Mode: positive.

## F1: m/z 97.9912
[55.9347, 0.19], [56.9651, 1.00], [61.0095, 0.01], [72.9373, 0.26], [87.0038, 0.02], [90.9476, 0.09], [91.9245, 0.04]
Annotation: Likely inorganic or metal-containing ion. Confidence 0.80. Elutes at 511 s.

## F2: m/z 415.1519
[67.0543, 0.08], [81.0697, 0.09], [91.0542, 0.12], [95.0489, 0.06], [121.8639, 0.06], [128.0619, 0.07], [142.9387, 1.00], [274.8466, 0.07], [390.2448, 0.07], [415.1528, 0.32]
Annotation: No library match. No confident formula. Fragments with one fitting formula: 91.0542 C7H7+, 81.0697 C6H9+, 67.0543 C5H7+. Elutes at 511 s.

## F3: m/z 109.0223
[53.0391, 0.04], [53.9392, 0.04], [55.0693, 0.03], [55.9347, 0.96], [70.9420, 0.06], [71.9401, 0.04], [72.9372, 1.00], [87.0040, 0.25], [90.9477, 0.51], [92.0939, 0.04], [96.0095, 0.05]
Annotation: Likely inorganic or metal-containing ion. Confidence 0.80. Elutes at 512 s.

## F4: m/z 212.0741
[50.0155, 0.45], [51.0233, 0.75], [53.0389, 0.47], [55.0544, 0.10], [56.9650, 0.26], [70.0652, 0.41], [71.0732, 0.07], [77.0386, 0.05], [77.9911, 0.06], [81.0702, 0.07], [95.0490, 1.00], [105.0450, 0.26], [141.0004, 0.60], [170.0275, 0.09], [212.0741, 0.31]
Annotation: Main product ions: 95.0490 C6H7O+, 51.0233 C4H3+. Ion formula probably C10H14NO2S+. Confidence 0.54. Elutes at 513 s.
Candidates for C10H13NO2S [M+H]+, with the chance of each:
- 1-(benzenesulfonyl)pyrrolidine, O=S(=O)(c1ccccc1)N1CCCC1 0.44
- not listed 0.56

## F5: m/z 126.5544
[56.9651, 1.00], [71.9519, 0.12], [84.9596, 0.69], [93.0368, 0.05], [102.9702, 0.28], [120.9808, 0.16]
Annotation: Likely inorganic or metal-containing ion. Confidence 0.80. Elutes at 513 s.

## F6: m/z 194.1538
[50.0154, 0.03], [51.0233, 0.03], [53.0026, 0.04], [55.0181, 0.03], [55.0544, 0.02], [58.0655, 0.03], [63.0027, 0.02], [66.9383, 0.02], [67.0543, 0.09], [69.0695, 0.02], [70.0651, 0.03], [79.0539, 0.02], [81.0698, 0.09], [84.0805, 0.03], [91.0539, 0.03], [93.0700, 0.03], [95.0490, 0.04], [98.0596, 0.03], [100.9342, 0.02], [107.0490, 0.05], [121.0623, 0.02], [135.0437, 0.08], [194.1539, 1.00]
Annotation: Main product ions: 107.0490 C7H7O+, 95.0490 C6H7O+, 91.0539 C7H7+, 81.0698 C6H9+, 67.0543 C5H7+, 53.0026 C3HO+. Ion formula probably C12H20NO+. Confidence 0.75. Elutes at 514 s.

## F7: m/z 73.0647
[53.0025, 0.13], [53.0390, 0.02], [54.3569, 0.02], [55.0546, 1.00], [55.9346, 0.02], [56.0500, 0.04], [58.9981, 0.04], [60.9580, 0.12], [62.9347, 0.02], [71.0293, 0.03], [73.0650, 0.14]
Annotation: Ion C4H9O+, likely [M+H]+ of C4H8O; structure open. Confidence 0.95. Elutes at 514 s.
Candidates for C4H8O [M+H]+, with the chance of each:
- Tetrahydrofuran, C1CCOC1 0.34
- Butanone, CCC(C)=O 0.08
- 2-methylpropanal, CC(C)C=O 0.06
- Cyclobutanol, OC1CCC1 0.03
- not listed 0.49

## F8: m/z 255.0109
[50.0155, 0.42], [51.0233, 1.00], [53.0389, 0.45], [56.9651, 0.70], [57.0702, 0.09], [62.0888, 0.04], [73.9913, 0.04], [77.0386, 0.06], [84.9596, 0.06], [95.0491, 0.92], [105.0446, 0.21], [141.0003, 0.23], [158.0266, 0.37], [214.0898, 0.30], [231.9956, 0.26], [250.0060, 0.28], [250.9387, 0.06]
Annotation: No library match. No confident formula. Fragments with one fitting formula: 53.0389 C4H5+, 51.0233 C4H3+. Elutes at 515 s.

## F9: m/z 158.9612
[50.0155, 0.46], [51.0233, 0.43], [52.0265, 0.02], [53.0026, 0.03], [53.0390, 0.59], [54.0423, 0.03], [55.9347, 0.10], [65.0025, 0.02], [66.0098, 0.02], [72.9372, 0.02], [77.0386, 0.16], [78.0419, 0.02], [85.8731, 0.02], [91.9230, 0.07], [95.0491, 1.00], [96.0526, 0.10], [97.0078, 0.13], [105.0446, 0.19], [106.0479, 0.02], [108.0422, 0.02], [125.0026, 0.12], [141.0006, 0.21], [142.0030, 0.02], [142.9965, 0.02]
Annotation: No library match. No confident formula. Elutes at 517 s.

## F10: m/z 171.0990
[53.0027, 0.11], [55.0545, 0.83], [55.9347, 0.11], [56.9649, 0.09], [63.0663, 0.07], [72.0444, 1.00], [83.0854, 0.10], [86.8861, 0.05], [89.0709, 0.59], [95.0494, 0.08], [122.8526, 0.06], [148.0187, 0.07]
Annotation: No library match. No confident formula. Fragments with one fitting formula: 95.0494 C6H7O+. Elutes at 518 s.

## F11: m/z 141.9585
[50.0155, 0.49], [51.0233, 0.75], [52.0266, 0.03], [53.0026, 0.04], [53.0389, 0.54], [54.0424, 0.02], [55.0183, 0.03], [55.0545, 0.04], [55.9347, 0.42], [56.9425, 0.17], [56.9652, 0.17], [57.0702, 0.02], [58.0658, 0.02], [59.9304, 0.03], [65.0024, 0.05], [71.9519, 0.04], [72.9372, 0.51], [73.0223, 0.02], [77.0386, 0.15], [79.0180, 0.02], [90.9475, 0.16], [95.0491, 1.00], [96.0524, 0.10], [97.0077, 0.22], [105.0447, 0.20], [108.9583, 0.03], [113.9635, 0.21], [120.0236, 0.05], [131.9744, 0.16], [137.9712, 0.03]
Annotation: Likely iron adduct ion: FeC3H4NO2+. Confidence 0.97. Elutes at 518 s.

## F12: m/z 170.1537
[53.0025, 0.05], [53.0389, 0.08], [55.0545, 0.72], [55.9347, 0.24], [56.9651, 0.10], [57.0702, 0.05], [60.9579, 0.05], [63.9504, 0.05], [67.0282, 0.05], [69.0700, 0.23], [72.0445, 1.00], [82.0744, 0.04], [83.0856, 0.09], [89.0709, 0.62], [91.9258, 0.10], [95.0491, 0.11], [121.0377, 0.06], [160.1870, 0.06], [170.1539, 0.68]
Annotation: Fragment formulas: 83.0856 C6H11+, 72.0445 C3H6NO+, 69.0700 C5H9+, 55.0545 C4H7+. Ion C10H20NO+, likely [M+H]+ of C10H19NO; structure open. Confidence 0.80. Elutes at 518 s.

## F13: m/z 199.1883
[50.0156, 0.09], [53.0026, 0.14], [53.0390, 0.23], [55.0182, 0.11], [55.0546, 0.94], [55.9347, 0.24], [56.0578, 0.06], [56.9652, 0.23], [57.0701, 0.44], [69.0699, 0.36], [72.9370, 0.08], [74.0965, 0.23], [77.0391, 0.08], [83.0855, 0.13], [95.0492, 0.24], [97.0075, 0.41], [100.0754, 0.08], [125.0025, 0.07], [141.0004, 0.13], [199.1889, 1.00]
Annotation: Ion C12H24NO+, likely [M+H]+ of C12H23NO; structure open. The selected precursor is its M+1 isotope peak. Confidence 0.92. Elutes at 519 s.

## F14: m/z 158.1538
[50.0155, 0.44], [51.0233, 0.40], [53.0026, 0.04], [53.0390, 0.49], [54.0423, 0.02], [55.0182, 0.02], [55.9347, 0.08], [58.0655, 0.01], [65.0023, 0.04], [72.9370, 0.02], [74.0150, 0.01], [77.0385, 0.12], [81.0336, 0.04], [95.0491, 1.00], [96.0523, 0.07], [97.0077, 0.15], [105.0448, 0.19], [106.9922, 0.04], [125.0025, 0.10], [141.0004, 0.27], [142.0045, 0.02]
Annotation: Ion formula probably C9H20NO+. This spectrum alone may not be enough to confirm it. Some main peaks are unassigned, so the spectrum may be mixed. Elutes at 519 s.

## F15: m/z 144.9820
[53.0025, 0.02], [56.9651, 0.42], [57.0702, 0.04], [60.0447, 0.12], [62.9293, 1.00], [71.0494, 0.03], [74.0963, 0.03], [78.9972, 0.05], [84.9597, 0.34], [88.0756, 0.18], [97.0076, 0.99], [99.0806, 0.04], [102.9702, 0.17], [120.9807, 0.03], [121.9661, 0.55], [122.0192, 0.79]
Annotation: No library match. No confident formula. Elutes at 519 s.

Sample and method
Organism or sample type: Homo sapiens
Acquired on: Q Exactive
Clinical group: first episode psychosis
Material: plasma
Title: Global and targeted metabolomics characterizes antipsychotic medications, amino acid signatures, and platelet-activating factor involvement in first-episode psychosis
